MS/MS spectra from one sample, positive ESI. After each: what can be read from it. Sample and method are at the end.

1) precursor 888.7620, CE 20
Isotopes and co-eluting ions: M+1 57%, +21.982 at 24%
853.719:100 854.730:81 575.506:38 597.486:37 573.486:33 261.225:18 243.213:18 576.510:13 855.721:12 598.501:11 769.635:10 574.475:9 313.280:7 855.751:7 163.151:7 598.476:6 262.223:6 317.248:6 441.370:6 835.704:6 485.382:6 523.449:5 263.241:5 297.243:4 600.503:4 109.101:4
Ion formula C55H102NO7+; adduct and structure open. It comes off at 6.9 min.

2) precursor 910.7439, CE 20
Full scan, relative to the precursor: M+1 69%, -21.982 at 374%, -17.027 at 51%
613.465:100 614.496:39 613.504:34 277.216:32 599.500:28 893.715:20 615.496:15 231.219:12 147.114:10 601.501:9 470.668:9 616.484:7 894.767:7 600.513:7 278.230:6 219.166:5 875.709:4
Ion formula C57H100NO7+; adduct and structure open. This scan alone may not settle the call. It comes off at 6.9 min.

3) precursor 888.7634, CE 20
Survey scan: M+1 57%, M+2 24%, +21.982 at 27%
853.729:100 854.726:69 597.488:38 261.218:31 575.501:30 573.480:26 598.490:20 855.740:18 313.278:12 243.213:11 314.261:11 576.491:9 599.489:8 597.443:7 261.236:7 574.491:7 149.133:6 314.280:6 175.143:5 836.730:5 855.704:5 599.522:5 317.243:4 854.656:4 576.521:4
Best ion formula, uncertain: C55H102NO7+. This scan alone may not settle the call. It comes off at 6.9 min.
Assigned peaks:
149.133 = C11H17+
243.213 = C18H27+
313.278 = C22H35N+•
314.261 = C22H34O+•
576.521 = C33H70NO6+
599.489 = C35H67O7+
853.729 = C55H97O6+
854.726 = C54H96NO6+
855.740 = C54H97NO6+•

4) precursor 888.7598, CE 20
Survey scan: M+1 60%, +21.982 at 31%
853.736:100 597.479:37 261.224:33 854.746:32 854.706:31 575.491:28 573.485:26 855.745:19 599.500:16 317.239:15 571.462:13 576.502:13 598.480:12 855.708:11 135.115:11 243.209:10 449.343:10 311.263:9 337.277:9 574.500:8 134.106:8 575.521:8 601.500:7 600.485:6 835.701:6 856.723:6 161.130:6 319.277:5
Best ion formula, uncertain: C55H102NO7+. It comes off at 6.8 min.
Assigned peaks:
261.224 = C18H29O+
317.239 = C20H31NO2+•
337.277 = C21H37O3+
449.343 = C31H45O2+
571.462 = C33H63O7+
575.491 = C33H67O7+
576.502 = C36H66NO4+
597.479 = C35H65O7+
600.485 = C34H66NO7+
853.736 = C55H97O6+
854.746 = C55H98O6+•

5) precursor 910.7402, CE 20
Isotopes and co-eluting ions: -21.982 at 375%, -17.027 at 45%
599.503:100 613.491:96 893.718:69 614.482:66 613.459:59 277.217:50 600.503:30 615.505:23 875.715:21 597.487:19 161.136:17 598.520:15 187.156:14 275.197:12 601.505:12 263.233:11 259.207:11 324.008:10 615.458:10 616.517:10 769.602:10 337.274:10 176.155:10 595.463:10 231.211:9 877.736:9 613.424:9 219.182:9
Best ion formula, uncertain: C55H101NNaO7+. Another ion of the same compound would help confirm this. It comes off at 6.9 min.
Assigned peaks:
259.207 = C18H27O+
595.463 = C35H63O7+
597.487 = C37H66NaO4+
599.503 = C37H68NaO4+
615.505 = C39H67O5+
616.517 = C35H70NO7+
769.602 = C46H82NaO7+

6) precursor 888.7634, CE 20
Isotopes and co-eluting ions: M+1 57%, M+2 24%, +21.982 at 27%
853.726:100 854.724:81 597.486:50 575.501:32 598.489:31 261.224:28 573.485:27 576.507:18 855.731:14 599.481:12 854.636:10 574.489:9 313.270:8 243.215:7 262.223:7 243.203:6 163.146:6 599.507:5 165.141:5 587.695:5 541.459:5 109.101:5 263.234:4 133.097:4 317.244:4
Best ion formula, uncertain: C55H102NO7+. This scan alone may not settle the call. It comes off at 6.9 min.

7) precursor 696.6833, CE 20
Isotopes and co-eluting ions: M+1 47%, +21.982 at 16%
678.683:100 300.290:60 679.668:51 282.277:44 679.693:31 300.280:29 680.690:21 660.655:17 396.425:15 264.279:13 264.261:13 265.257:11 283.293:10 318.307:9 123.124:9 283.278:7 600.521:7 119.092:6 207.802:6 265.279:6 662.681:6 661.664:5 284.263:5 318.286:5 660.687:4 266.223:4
Ion C44H90NO4+, likely [M+H]+ of C44H89NO4; structure open. It comes off at 6.8 min.
Assigned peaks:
300.290 = C18H38NO2+
396.425 = C26H54NO+
678.683 = C44H88NO3+
679.668 = C44H87O4+

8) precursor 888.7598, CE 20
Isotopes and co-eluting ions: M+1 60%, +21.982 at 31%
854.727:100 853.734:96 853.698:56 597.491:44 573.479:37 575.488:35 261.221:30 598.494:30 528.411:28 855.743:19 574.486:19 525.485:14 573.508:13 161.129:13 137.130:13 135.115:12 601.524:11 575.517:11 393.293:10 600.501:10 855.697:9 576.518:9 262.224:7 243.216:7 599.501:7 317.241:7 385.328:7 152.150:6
Best ion formula, uncertain: C55H102NO7+. This scan alone may not settle the call. It comes off at 6.8 min.
Assigned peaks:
574.486 = C36H64NO4+
575.488 = C33H67O7+
600.501 = C38H66NO4+
601.524 = C39H69O4+
853.734 = C55H97O6+
854.727 = C54H96NO6+

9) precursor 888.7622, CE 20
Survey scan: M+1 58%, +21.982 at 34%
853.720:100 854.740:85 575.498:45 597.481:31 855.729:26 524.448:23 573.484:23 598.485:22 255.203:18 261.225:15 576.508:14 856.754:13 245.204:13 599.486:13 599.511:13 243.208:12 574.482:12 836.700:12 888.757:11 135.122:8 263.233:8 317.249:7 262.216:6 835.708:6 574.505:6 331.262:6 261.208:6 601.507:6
Ion formula C55H102NO7+; adduct and structure open. This scan alone may not settle the call. It comes off at 6.8 min.

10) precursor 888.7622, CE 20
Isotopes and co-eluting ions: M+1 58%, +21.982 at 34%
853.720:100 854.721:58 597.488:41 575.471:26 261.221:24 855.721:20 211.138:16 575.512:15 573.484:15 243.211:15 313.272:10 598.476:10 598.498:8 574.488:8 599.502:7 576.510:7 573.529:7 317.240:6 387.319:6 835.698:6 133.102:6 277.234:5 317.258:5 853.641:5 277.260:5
Best ion formula, uncertain: C55H102NO7+. This scan alone may not settle the call. It comes off at 6.8 min.

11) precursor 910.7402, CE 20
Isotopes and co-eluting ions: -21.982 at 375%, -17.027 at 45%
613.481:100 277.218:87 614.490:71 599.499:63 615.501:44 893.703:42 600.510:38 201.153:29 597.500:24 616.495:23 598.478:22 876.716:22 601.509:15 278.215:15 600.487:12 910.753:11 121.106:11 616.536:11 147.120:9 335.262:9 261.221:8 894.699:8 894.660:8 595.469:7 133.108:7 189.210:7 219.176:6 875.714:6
Best ion formula, uncertain: C55H101NNaO7+. Another ion of the same compound would help confirm this. It comes off at 6.9 min.
Assigned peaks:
201.153 = C14H19N+•
219.176 = C15H23O+
261.221 = C16H30NaO+
277.218 = C18H29O2+
335.262 = C21H35O3+
601.509 = C35H69O7+
613.481 = C37H66NaO5+
614.490 = C37H67NaO5+•
616.536 = C39H70NO4+
910.753 = C55H101NNaO7+ precursor

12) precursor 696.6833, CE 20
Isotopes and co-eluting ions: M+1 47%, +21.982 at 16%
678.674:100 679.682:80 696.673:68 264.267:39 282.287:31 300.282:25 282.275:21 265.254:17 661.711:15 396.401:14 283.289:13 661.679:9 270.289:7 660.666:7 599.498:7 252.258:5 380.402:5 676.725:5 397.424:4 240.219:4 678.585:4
Ion formula C44H90NO4+; adduct and structure open. This scan alone may not settle the call. It comes off at 6.8 min.

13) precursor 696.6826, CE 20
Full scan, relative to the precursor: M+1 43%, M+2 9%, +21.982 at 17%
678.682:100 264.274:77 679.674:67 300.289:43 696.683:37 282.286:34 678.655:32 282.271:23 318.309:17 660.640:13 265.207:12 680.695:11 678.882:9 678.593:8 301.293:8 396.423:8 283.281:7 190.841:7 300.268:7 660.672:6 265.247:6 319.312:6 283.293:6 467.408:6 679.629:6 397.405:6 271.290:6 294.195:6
Ion formula C44H90NO4+; adduct and structure open. This scan alone may not settle the call. It comes off at 6.9 min.

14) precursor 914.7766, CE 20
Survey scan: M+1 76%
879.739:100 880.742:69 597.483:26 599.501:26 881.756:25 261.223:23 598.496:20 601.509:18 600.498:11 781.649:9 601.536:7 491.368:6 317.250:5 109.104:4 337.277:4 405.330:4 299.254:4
Ion formula C57H104NO7+; adduct and structure open. It comes off at 6.9 min.

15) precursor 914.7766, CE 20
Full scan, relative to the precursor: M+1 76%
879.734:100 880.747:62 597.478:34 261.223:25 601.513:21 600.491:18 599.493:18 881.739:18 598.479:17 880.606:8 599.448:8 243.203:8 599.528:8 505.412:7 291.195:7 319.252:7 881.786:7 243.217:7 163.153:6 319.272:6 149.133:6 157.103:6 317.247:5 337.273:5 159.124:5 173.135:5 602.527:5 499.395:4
Best ion formula, uncertain: C57H104NO7+. Class: Glycerolipids. This scan alone may not settle the call. It comes off at 6.9 min.
Assigned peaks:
149.133 = C11H17+
157.103 = C12H13+
173.135 = C13H17+
261.223 = C18H29O+
499.395 = C36H51O+
505.412 = C28H57O7+
597.478 = C35H65O7+
599.493 = C35H67O7+
599.528 = C36H71O6+
600.491 = C34H66NO7+
601.513 = C38H67NO4+•
880.747 = C56H98NO6+

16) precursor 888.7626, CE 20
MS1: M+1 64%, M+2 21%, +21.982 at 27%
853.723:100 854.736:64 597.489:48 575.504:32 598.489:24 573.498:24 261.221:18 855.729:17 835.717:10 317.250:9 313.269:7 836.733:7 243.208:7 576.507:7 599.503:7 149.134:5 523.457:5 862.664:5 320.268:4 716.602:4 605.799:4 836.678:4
Best ion formula, uncertain: C55H102NO7+. This scan alone may not settle the call. It comes off at 6.9 min.

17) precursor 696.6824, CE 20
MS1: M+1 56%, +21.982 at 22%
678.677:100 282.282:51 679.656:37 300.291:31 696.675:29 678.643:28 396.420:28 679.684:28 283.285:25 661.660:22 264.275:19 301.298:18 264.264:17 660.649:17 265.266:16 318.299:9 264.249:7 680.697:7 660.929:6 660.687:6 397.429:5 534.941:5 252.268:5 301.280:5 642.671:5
Best ion formula, uncertain: C44H90NO4+. It comes off at 6.8 min.
Assigned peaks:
282.282 = C18H36NO+
300.291 = C18H38NO2+
678.677 = C44H88NO3+

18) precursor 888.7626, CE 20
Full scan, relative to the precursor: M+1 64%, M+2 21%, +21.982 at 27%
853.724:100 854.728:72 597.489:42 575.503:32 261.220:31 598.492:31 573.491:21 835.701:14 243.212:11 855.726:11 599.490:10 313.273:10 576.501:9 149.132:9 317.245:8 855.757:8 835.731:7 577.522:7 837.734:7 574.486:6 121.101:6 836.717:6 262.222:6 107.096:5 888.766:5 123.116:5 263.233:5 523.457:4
Best ion formula, uncertain: C55H102NO7+. This scan alone may not settle the call. It comes off at 6.9 min.

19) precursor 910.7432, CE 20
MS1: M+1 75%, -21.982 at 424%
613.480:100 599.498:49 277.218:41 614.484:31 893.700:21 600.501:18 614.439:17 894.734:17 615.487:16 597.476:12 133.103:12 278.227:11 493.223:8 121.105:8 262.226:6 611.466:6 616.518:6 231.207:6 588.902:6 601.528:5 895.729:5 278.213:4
Ion formula C57H100NO7+; adduct and structure open. This scan alone may not settle the call. It comes off at 6.9 min.

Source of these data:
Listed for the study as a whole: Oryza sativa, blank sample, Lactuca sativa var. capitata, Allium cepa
MS platform: Waters Xevo G2 Q-Tof
Sample: cultivar: Kinandang Patong; organism: Oryza sativa; biomaterial provider: NARO Genebank
Project: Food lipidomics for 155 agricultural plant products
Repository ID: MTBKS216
